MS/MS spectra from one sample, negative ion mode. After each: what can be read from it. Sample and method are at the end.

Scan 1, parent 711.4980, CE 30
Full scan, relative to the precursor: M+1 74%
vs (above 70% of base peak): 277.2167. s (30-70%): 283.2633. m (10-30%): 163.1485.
Likely formula C40H73O8P ([M-H]-, ion C40H72O8P-). Class: Glycerophospholipids. This scan alone may not settle the call. It comes off at 586 s.
Ranked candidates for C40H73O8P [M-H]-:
  CCC=CCC=CCC=CCCCCCCCC(=O)OC(COC(=O)CCCCCCCCCCCCCCCCC)COP(=O)(O)OC, p=30%
  not listed, p=70%

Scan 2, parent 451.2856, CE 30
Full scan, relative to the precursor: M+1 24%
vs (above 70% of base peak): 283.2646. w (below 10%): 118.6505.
Tentatively CCCCCCCCCCCCCCCCCC(=O)OCC(O)COP(=O)(O)OC or a related isomer (C22H45O7P, [M-H]-). This scan alone may not settle the call. It comes off at 587 s.
Ranked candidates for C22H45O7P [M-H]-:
  CCCCCCCCCCCCCCCCCC(=O)OCC(O)COP(=O)(O)OC, p=64%
  not listed, p=36%

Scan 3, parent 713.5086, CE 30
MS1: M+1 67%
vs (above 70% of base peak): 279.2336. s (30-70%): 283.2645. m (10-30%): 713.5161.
Peaks explained: 283.2645 C18H35O2-, 279.2336 C18H31O2-. [M-H]- of PA 37:2, C40H75O8P. It comes off at 588 s.

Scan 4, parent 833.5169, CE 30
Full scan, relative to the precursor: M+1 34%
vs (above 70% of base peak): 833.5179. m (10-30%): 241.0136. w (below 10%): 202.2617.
Likely the lipid PI 34:2 (C43H79O13P, [M-H]-). This scan alone may not settle the call. It comes off at 589 s.

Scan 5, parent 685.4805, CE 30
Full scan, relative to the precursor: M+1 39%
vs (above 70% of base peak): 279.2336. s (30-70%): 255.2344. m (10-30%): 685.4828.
Likely formula C38H71O8P ([M-H]-, ion C38H70O8P-). Class: Glycerophospholipids. It comes off at 589 s.
Ranked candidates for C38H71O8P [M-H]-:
  CCCCCC=CCC=CCCCCCCCC(=O)OC(COC(=O)CCCCCCCCCCCCCCC)COP(=O)(O)OC, p=30%
  CCCCCC=CCC=CCCCCCCCC(=O)OCC(COP(=O)(O)OC)OC(=O)CCCCCCCCCCCCCCC (in silico), p=4%
  not listed, p=66%

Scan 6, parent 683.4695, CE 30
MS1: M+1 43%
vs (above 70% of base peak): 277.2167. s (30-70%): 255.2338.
Main product ions: 277.2167 C18H29O2-, 255.2338 C16H31O2-. Likely formula C38H69O8P ([M-H]-, ion C38H68O8P-). Class: Glycerophospholipids. It comes off at 589 s.
Ranked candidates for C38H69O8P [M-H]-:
  CCCCCC=CCC=CCC=CCCCCC(=O)OC(COC(=O)CCCCCCCCCCCCCCC)COP(=O)(O)OC (in silico), p=10%
  CCC=CCC=CCC=CCCCCCCCC(=O)OCC(COP(=O)(O)OC)OC(=O)CCCCCCCCCCCCCCC (in silico), p=7%
  not listed, p=83%

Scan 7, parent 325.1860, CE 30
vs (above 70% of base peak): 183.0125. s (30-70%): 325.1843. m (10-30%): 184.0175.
Likely formula C18H30O3S ([M-H]-, ion C18H29O3S-). Class: Benzene and substituted derivatives. It comes off at 591 s.
Ranked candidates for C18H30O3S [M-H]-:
  4-dodecan-3-ylbenzenesulfonic acid, CCCCCCCCCC(CC)c1ccc(S(=O)(=O)O)cc1, p=9%
  4-dodecan-6-ylbenzenesulfonic acid, CCCCCCC(CCCCC)c1ccc(S(=O)(=O)O)cc1, p=9%
  4-dodecan-2-ylbenzenesulfonic acid, CCCCCCCCCCC(C)c1ccc(S(=O)(=O)O)cc1, p=6%
  Dodecylbenzenesulfonic acid, CCCCCCCCCCCCc1ccc(S(=O)(=O)O)cc1, p=5%
  not listed, p=71%

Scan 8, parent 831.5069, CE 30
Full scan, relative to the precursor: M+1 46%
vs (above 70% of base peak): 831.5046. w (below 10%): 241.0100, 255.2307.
Ion formula C43H76O13P-; adduct and structure open. This scan alone may not settle the call. It comes off at 591 s.

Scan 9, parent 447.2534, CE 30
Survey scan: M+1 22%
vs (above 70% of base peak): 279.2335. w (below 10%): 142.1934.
Tentatively CCCCCC=CCC=CCCCCCCCC(=O)OCC(O)COP(=O)(O)OC or a related isomer (C22H41O7P, [M-H]-). Class: Glycerophospholipids. This scan alone may not settle the call. It comes off at 592 s.
Ranked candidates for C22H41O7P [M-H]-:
  CCCCCC=CCC=CCCCCCCCC(=O)OCC(O)COP(=O)(O)OC, p=51%
  CCCCCC=CCC=CCCCCCCCC(=O)OC(CO)COP(=O)(O)OC (in silico), p=5%
  not listed, p=44%

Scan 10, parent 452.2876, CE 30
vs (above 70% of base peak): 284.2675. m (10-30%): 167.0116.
Ion formula C22H44O7P-; adduct and structure open. What was isolated is the M+1 isotope of that ion. It comes off at 592 s.

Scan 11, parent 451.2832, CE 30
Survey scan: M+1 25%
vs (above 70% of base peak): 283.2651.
Tentatively CCCCCCCCCCCCCCCCCC(=O)OCC(O)COP(=O)(O)OC or a related isomer (C22H45O7P, [M-H]-). Class: Glycerophospholipids. This scan alone may not settle the call. It comes off at 593 s.
Ranked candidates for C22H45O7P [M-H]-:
  CCCCCCCCCCCCCCCCCC(=O)OCC(O)COP(=O)(O)OC, p=67%
  not listed, p=33%

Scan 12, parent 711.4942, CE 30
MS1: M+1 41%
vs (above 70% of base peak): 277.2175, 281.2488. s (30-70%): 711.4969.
Likely formula C40H73O8P ([M-H]-, ion C40H72O8P-). Class: Glycerophospholipids. This scan alone may not settle the call. It comes off at 594 s.
Ranked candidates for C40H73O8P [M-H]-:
  CCC=CCC=CCC=CCCCCCCCC(=O)OC(COC(=O)CCCCCCCCCCCCCCCCC)COP(=O)(O)OC, p=30%
  not listed, p=70%

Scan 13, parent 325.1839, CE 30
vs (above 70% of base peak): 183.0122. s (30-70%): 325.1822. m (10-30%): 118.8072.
Likely formula C18H30O3S ([M-H]-, ion C18H29O3S-). Class: Benzene and substituted derivatives. This scan alone may not settle the call. It comes off at 594 s.
Ranked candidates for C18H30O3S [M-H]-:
  4-dodecan-3-ylbenzenesulfonic acid, CCCCCCCCCC(CC)c1ccc(S(=O)(=O)O)cc1, p=16%
  4-dodecan-6-ylbenzenesulfonic acid, CCCCCCC(CCCCC)c1ccc(S(=O)(=O)O)cc1, p=11%
  4-dodecan-2-ylbenzenesulfonic acid, CCCCCCCCCCC(C)c1ccc(S(=O)(=O)O)cc1, p=6%
  Dodecylbenzenesulfonic acid, CCCCCCCCCCCCc1ccc(S(=O)(=O)O)cc1, p=5%
  not listed, p=62%

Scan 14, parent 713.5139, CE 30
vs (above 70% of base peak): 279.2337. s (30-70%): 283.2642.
Main product ions: 283.2642 C18H35O2-, 279.2337 C18H31O2-. [M-H]- of PA 37:2, C40H75O8P. It comes off at 594 s.

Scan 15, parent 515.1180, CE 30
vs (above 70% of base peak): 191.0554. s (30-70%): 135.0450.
Tentatively Isochlorogenic acid A, O=C(C=Cc1ccc(O)c(O)c1)OC1CC(O)(C(=O)O)CC(OC(=O)C=Cc2ccc(O)c(O)c2)C1O or a related isomer (C25H24O12, [M-H]-). This scan alone may not settle the call. It comes off at 595 s.
Ranked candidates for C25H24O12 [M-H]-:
  Isochlorogenic acid A, O=C(C=Cc1ccc(O)c(O)c1)OC1CC(O)(C(=O)O)CC(OC(=O)C=Cc2ccc(O)c(O)c2)C1O, p=35%
  3,4-di-O-caffeoylquinic acid, O=C(C=Cc1ccc(O)c(O)c1)OC1CC(O)(C(=O)O)CC(O)C1OC(=O)C=Cc1ccc(O)c(O)c1, p=12%
  Cynarin, O=C(C=Cc1ccc(O)c(O)c1)OC1CC(OC(=O)C=Cc2ccc(O)c(O)c2)(C(=O)O)CC(O)C1O, p=9%
  O=C(C=Cc1ccc(O)c(O)c1)OC1CC(O)(C(=O)O)CC(O)C1OC(=O)C=Cc1cc(O)cc(O)c1, p=5%
  1,4-Dicaffeoylquinic acid, O=C(C=Cc1ccc(O)c(O)c1)OC1C(O)CC(OC(=O)C=Cc2ccc(O)c(O)c2)(C(=O)O)CC1O, p=4%
  not listed, p=35%

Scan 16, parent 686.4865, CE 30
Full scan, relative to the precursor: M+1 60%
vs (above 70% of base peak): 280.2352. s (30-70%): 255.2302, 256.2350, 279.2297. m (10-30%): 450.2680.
Ion formula C38H70O8P-; adduct and structure open. What was isolated is the M+1 isotope of that ion. It comes off at 595 s.

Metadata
Organism or sample type: Ipomoea batatas
Acquired on: Shimadzu LCMS-9030
Preparation in this study: Leaves ground in liquid nitrogen, extracted with 80% ice-cold methanol, sonicated, centrifuged, filtered (0.22 µm). Reversed-phase C18 UHPLC, Shimadzu LCMS-9030 qTOF, negative mode.
Extract: 80% methanol
Material: leaves
Method: reversed-phase C18, negative mode, Shimadzu LCMS-9030 qTOF
Strain: Jane
This injection: chromatography: Reversed phase; Shim pack Velox C18 (100 x 2.1 mm, 2.7 um)
Study: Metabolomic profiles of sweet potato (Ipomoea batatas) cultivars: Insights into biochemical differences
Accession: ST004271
